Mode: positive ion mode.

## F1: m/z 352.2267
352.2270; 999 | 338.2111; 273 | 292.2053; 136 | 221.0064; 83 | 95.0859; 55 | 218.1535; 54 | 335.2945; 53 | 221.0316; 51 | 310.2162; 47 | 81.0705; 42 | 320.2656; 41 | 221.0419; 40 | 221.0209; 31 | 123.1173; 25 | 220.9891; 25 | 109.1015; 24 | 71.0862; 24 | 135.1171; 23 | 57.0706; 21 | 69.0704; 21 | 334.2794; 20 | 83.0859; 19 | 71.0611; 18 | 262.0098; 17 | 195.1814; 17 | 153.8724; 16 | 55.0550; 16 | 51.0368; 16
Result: Composition C23H30NO2+; not identified further. Retention 11.4 min.

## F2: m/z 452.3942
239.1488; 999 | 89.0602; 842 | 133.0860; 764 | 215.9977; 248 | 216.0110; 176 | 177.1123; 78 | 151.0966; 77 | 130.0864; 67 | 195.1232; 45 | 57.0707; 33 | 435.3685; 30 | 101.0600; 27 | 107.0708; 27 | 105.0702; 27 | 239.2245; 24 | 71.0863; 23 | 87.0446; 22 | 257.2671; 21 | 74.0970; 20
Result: [M+NH4]+ of C24H50O6; probably CCCCCCCCCCCCCCOCCOCCOCCOCCOCCO or a near isomer. Likely class: Organooxygen compounds. Retention 11.5 min.
Chance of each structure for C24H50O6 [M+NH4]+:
- CCCCCCCCCCCCCCOCCOCCOCCOCCOCCO (0.73)
- something else (0.27)
Fragment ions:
- 151.0966 C6H15O4+
- 195.1232 C8H19O5+
- 239.1488 C10H23O6+

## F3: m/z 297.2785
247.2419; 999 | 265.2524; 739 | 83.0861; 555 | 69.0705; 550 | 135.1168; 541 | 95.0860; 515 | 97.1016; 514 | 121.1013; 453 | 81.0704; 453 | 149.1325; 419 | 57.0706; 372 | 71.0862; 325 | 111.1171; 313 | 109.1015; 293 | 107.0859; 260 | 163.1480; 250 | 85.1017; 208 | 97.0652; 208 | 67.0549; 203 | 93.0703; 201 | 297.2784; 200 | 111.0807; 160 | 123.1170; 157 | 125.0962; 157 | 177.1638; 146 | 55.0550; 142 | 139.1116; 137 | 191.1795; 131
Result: Tentatively the lipid FA 18:1 methyl ester (C19H36O2, [M+H]+). Retention 11.3 min.
Fragment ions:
- 55.0550 C4H7+
- 57.0706 C4H9+
- 67.0549 C5H7+
- 69.0705 C5H9+
- 71.0862 C5H11+
- 81.0704 C6H9+
- 83.0861 C6H11+
- 85.1017 C6H13+
- 93.0703 C7H9+
- 95.0860 C7H11+
- 97.0652 C6H9O+
- 97.1016 C7H13+
- 107.0859 C8H11+
- 109.1015 C8H13+
- 111.0807 C7H11O+
- 111.1171 C8H15+
- 121.1013 C9H13+
- 123.1170 C9H15+
- 125.0962 C8H13O+
- 135.1168 C10H15+
- 139.1116 C9H15O+
- 149.1325 C11H17+
- 163.1480 C12H19+
- 247.2419 C18H31+ (loss of CH6O2)
- 265.2524 C18H33O+ (loss of CH4O)
- 297.2784 C19H37O2+ (precursor)

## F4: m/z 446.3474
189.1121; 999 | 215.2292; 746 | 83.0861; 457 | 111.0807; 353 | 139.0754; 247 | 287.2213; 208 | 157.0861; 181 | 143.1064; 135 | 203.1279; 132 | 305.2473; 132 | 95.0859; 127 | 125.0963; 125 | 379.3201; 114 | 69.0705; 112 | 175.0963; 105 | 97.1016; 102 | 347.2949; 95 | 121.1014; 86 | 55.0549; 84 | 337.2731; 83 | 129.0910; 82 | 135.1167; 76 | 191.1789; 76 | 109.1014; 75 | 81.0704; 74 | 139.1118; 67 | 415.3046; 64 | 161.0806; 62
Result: Ion C24H48NO6+, likely [M+NH4]+ of C24H44O6; structure open. Retention 11.4 min.
Fragment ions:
- 55.0549 C4H7+
- 69.0705 C5H9+
- 81.0704 C6H9+
- 83.0861 C6H11+
- 95.0859 C7H11+
- 97.1016 C7H13+
- 109.1014 C8H13+
- 111.0807 C7H11O+
- 121.1014 C9H13+
- 125.0963 C8H13O+
- 129.0910 C7H13O2+
- 135.1167 C10H15+
- 139.0754 C8H11O2+
- 139.1118 C9H15O+
- 143.1064 C8H15O2+
- 157.0861 C8H13O3+
- 161.0806 C7H13O4+
- 175.0963 C8H15O4+
- 189.1121 C9H17O4+
- 191.1789 C14H23+
- 203.1279 C10H19O4+
- 347.2949 C23H39O2+ (loss of CH9NO4)

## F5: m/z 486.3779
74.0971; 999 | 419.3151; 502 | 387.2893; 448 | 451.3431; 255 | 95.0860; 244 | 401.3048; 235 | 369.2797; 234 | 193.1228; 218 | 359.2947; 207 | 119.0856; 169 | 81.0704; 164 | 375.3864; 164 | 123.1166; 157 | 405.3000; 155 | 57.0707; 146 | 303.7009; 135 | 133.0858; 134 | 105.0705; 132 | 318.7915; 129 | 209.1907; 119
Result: Ion C27H52NO6+, likely [M+H]+ of C27H51NO6; structure open. Likely class: Glycerolipids. This scan alone may not settle the call. Retention 11.3 min.
Fragment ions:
- 57.0707 C4H9+
- 74.0971 C4H12N+
- 81.0704 C6H9+
- 95.0860 C7H11+
- 105.0705 C8H9+
- 119.0856 C9H11+
- 123.1166 C9H15+
- 193.1228 C12H17O2+
- 209.1907 C14H25O+
- 359.2947 C24H39O2+
- 369.2797 C25H37O2+
- 387.2893 C25H39O3+ (loss of C2H13NO3)
- 401.3048 C26H41O3+ (loss of CH11NO3)
- 405.3000 C25H41O4+ (loss of C2H11NO2)
- 451.3431 C27H47O5+ (loss of H2O + NH3)

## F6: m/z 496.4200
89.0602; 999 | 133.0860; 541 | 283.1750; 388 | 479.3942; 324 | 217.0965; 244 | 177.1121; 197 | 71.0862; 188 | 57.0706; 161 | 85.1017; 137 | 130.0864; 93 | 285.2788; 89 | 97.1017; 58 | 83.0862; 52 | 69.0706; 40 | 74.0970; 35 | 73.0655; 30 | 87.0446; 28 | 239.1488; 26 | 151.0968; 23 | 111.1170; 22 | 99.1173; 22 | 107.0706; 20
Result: [M+NH4]+ of C26H54O7; a weak lead is 3,6,9,12,15,18-Hexaoxadotriacontan-1-ol, CCCCCCCCCCCCCCOCCOCCOCCOCCOCCOCCO or something close to it. Likely class: Organooxygen compounds. Retention 11.5 min.
Chance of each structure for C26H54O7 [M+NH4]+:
- 3,6,9,12,15,18-Hexaoxadotriacontan-1-ol, CCCCCCCCCCCCCCOCCOCCOCCOCCOCCOCCO (0.57)
- something else (0.43)
Fragment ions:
- 57.0706 C4H9+
- 69.0706 C5H9+
- 71.0862 C5H11+
- 83.0862 C6H11+
- 85.1017 C6H13+
- 97.1017 C7H13+
- 283.1750 C12H27O7+
- 479.3942 C26H55O7+ (loss of NH3)

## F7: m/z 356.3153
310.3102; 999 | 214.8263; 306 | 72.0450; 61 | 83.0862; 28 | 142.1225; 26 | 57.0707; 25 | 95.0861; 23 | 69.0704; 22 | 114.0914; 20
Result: Ion C21H42NO3+, likely [M+H]+ of C21H41NO3; structure open. Retention 11.3 min.
Fragment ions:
- 72.0450 C3H6NO+
- 310.3102 C20H40NO+ (loss of CH2O2)

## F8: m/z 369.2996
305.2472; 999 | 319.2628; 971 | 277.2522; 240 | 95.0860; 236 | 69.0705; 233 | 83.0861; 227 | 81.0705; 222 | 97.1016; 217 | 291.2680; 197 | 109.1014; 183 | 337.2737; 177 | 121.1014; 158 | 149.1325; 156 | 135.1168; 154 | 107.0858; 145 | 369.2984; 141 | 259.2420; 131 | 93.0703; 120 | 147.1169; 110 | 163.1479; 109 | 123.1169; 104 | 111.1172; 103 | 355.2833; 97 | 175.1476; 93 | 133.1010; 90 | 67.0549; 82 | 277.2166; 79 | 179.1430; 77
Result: Ion C22H41O4+, likely [M+H]+ of C22H40O4; structure open. Likely class: Fatty Acyls. Retention 11.2 min.
Chance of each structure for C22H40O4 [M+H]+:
- dimethyl (E)-icos-10-enedioate, COC(=O)CCCCCCCCC=CCCCCCCCCC(=O)OC (0.47)
- something else (0.53)
Fragment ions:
- 67.0549 C5H7+
- 69.0705 C5H9+
- 81.0705 C6H9+
- 83.0861 C6H11+
- 93.0703 C7H9+
- 95.0860 C7H11+
- 97.1016 C7H13+
- 107.0858 C8H11+
- 109.1014 C8H13+
- 111.1172 C8H15+
- 121.1014 C9H13+
- 123.1169 C9H15+
- 133.1010 C10H13+
- 135.1168 C10H15+
- 147.1169 C11H15+
- 149.1325 C11H17+
- 163.1479 C12H19+
- 175.1476 C13H19+
- 179.1430 C12H19O+
- 259.2420 C19H31+
- 277.2522 C19H33O+ (loss of C3H8O3)
- 291.2680 C20H35O+ (loss of C2H6O3)
- 319.2628 C21H35O2+ (loss of CH6O2)
- 337.2737 C21H37O3+ (loss of CH4O)
- 369.2984 C22H41O4+ (precursor)

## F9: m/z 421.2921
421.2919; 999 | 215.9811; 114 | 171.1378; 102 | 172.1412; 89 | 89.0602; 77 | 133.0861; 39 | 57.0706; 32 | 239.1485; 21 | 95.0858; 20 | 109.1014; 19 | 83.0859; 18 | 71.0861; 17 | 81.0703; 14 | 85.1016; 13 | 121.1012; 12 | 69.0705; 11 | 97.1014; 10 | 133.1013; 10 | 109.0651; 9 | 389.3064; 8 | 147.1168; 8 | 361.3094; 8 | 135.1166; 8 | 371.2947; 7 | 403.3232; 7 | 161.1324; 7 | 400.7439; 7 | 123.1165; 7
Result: Ion formula probably C23H42NaO5+. This scan alone may not settle the call. Retention 11.2 min.
Fragment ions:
- 57.0706 C4H9+
- 69.0705 C5H9+
- 71.0861 C5H11+
- 81.0703 C6H9+
- 83.0859 C6H11+
- 85.1016 C6H13+
- 95.0858 C7H11+
- 97.1014 C7H13+
- 109.0651 C7H9O+
- 109.1014 C8H13+
- 121.1012 C9H13+
- 123.1165 C9H15+
- 133.1013 C10H13+
- 135.1166 C10H15+
- 147.1168 C11H15+
- 161.1324 C12H17+
- 171.1378 C10H19O2+
- 421.2919 C23H42NaO5+ (precursor)

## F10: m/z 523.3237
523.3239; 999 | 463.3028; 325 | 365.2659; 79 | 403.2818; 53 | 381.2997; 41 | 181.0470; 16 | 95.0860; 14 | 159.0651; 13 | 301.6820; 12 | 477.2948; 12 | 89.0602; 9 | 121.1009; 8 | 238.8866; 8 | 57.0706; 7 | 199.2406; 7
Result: Ion C27H48NaO8+, likely [M+Na]+ of C27H48O8; structure open. Retention 11.5 min.
Chance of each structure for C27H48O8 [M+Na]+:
- 2,3-diacetyloxypropyl 12-acetyloxyoctadecanoate, CCCCCCC(CCCCCCCCCCC(=O)OCC(COC(C)=O)OC(C)=O)OC(C)=O (0.30)
- 1,3-diacetyloxypropan-2-yl 12-acetyloxyoctadecanoate, CCCCCCC(CCCCCCCCCCC(=O)OC(COC(C)=O)COC(C)=O)OC(C)=O (0.13)
- CCCCCCCC(CCCCCCCCCC(=O)OCC(COC(C)=O)OC(C)=O)OC(C)=O (0.10)
- 2,3-diacetyloxypropyl 10-acetyloxyoctadecanoate, CCCCCCCCC(CCCCCCCCC(=O)OCC(COC(C)=O)OC(C)=O)OC(C)=O (0.05)
- 2,3-diacetyloxypropyl 3-acetyloxyoctadecanoate, CCCCCCCCCCCCCCCC(CC(=O)OCC(COC(C)=O)OC(C)=O)OC(C)=O (0.04)
- something else (0.38)
Fragment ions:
- 95.0860 C7H11+
- 181.0470 C7H10NaO4+
- 365.2659 C20H38NaO4+
- 381.2997 C23H41O4+
- 403.2818 C23H40NaO4+
- 463.3028 C25H44NaO6+ (loss of C2H4O2)
- 523.3239 C27H48NaO8+ (precursor)

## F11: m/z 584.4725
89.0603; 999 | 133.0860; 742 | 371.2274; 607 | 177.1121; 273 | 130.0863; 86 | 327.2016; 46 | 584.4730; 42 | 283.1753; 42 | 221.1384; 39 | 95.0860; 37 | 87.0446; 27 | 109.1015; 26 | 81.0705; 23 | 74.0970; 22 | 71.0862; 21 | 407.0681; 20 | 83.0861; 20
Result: [M+NH4]+ of C30H62O9; a weak lead is CCCCCCCCCCCCCCOCCOCCOCCOCCOCCOCCOCCOCCO or something close to it. Likely class: Organooxygen compounds. Retention 11.3 min.
Chance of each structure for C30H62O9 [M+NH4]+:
- CCCCCCCCCCCCCCOCCOCCOCCOCCOCCOCCOCCOCCO (0.59)
- something else (0.41)
Fragment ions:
- 89.0603 C4H9O2+
- 133.0860 C6H13O3+
- 177.1121 C8H17O4+
- 283.1753 C12H27O7+
- 327.2016 C14H31O8+
- 371.2274 C16H35O9+
- 584.4730 C30H66NO9+ (precursor)

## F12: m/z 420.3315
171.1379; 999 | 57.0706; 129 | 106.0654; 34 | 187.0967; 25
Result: Ion C22H46NO6+, likely [M+NH4]+ of C22H42O6; structure open. Retention 11.3 min.
Chance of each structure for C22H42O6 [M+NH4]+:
- Triethylene glycol bis(2-ethylhexanoate), CCCCC(CC)C(=O)OCCOCCOCCOC(=O)C(CC)CCCC (0.30)
- CCCC(CCC)C(=O)OCCOCCOCCOC(=O)C(CCC)CCC (in silico) (0.06)
- something else (0.64)
Fragment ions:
- 57.0706 C4H9+
- 171.1379 C10H19O2+

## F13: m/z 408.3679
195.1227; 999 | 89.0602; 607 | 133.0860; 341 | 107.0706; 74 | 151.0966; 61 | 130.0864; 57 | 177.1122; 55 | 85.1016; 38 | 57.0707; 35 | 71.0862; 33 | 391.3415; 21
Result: Ion C22H50NO5+, likely [M+NH4]+ of C22H46O5; structure open. Likely class: Organooxygen compounds. Retention 11.4 min.
Chance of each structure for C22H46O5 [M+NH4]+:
- 2-[2-[2-(2-tetradecoxyethoxy)ethoxy]ethoxy]ethanol, CCCCCCCCCCCCCCOCCOCCOCCOCCO (0.30)
- CCCCCCCCCCCCC(C)OCCOCCOCCOCCO (in silico) (0.03)
- something else (0.67)
Fragment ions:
- 107.0706 C4H11O3+
- 151.0966 C6H15O4+
- 195.1227 C8H19O5+

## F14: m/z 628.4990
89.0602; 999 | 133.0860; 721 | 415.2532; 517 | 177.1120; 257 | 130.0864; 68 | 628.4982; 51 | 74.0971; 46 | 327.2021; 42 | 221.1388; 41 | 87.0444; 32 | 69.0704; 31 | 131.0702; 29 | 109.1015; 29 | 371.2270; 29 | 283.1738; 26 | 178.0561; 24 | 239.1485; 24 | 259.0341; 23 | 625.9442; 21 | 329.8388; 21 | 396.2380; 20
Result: [M+NH4]+ of C32H66O10; a weak lead is CCCCCCCCCCCCCCOCCOCCOCCOCCOCCOCCOCCOCCOCCO or something close to it. Likely class: Organooxygen compounds. Retention 11.3 min.
Chance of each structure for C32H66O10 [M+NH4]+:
- CCCCCCCCCCCCCCOCCOCCOCCOCCOCCOCCOCCOCCOCCO (0.64)
- something else (0.36)
Fragment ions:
- 89.0602 C4H9O2+
- 133.0860 C6H13O3+
- 177.1120 C8H17O4+
- 221.1388 C10H21O5+
- 327.2021 C14H31O8+
- 628.4982 C32H70NO10+ (precursor)

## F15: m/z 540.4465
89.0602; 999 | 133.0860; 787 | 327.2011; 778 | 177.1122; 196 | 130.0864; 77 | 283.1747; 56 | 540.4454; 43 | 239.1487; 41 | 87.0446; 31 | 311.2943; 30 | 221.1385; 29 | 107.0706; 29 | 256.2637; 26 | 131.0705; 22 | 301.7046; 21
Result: [M+NH4]+ of C28H58O8; a weak lead is CCCCCCCCCCCCCCOCCOCCOCCOCCOCCOCCOCCO or something close to it. Likely class: Organooxygen compounds. Retention 11.3 min.
Chance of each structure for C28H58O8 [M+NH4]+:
- CCCCCCCCCCCCCCOCCOCCOCCOCCOCCOCCOCCO (0.60)
- something else (0.40)
Fragment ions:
- 239.1487 C10H23O6+
- 327.2011 C14H31O8+
- 540.4454 C28H62NO8+ (precursor)

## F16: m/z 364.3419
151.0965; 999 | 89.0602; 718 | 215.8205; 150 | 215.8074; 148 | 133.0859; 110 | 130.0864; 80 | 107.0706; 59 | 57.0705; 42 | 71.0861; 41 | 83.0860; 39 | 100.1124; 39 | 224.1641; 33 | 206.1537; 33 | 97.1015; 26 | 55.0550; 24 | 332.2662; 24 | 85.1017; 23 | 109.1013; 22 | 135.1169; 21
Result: [M+NH4]+ of C20H42O4; a weak lead is 2-[2-(2-tetradecoxyethoxy)ethoxy]ethanol, CCCCCCCCCCCCCCOCCOCCOCCO or something close to it. Likely class: Organooxygen compounds. Retention 11.4 min.
Chance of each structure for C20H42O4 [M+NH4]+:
- 2-[2-(2-tetradecoxyethoxy)ethoxy]ethanol, CCCCCCCCCCCCCCOCCOCCOCCO (0.57)
- something else (0.43)
Fragment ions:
- 57.0705 C4H9+
- 71.0861 C5H11+
- 107.0706 C4H11O3+
- 151.0965 C6H15O4+

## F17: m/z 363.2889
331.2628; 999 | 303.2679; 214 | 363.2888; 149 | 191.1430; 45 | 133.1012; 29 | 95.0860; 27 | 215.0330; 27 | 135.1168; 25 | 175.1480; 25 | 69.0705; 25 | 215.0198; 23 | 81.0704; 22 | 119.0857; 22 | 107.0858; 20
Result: Ion C23H39O3+, likely [M+H]+ of C23H38O3; structure open. Retention 11.4 min.

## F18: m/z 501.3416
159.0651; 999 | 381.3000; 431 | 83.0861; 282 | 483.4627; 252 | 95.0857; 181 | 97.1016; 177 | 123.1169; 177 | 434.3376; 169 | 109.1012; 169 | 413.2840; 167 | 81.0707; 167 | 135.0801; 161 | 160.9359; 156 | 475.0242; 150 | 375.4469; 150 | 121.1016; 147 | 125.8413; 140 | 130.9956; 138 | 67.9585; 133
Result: Ion C27H49O8+, likely [M+H]+ of C27H48O8; structure open. Retention 11.5 min.
Chance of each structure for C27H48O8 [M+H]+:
- 2,3-diacetyloxypropyl 12-acetyloxyoctadecanoate, CCCCCCC(CCCCCCCCCCC(=O)OCC(COC(C)=O)OC(C)=O)OC(C)=O (0.45)
- 2,3-diacetyloxypropyl 9-acetyloxyoctadecanoate, CCCCCCCCCC(CCCCCCCC(=O)OCC(COC(C)=O)OC(C)=O)OC(C)=O (0.04)
- 2,3-diacetyloxypropyl 10-acetyloxyoctadecanoate, CCCCCCCCC(CCCCCCCCC(=O)OCC(COC(C)=O)OC(C)=O)OC(C)=O (0.04)
- something else (0.47)
Fragment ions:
- 81.0707 C6H9+
- 83.0861 C6H11+
- 95.0857 C7H11+
- 97.1016 C7H13+
- 109.1012 C8H13+
- 121.1016 C9H13+
- 123.1169 C9H15+
- 135.0801 C9H11O+
- 159.0651 C7H11O4+
- 381.3000 C23H41O4+

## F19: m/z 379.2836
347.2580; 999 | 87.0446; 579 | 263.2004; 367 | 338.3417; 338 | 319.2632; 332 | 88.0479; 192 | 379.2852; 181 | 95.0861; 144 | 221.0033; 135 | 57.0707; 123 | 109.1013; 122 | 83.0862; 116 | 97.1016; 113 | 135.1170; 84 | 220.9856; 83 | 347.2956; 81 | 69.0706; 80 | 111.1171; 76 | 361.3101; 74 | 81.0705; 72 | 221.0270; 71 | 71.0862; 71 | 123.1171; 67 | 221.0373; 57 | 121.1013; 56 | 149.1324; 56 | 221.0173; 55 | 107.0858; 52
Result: Ion C23H39O4+, likely [M+H]+ of C23H38O4; structure open. Retention 11.3 min.
Fragment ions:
- 57.0707 C4H9+
- 69.0706 C5H9+
- 71.0862 C5H11+
- 81.0705 C6H9+
- 83.0862 C6H11+
- 87.0446 C4H7O2+
- 95.0861 C7H11+
- 97.1016 C7H13+
- 107.0858 C8H11+
- 109.1013 C8H13+
- 111.1171 C8H15+
- 121.1013 C9H13+
- 123.1171 C9H15+
- 135.1170 C10H15+
- 149.1324 C11H17+
- 263.2004 C17H27O2+
- 319.2632 C21H35O2+ (loss of C2H4O2)
- 347.2580 C22H35O3+ (loss of CH4O)
- 379.2852 C23H39O4+ (precursor)

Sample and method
Source given for the study: environmental samples
Study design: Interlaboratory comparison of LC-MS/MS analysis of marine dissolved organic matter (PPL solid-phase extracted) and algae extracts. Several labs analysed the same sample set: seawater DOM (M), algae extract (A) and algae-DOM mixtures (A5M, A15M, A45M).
Sample: method: laboratory 8; extract: PPL solid-phase extraction; material: marine dissolved organic matter, PPL extract
Title: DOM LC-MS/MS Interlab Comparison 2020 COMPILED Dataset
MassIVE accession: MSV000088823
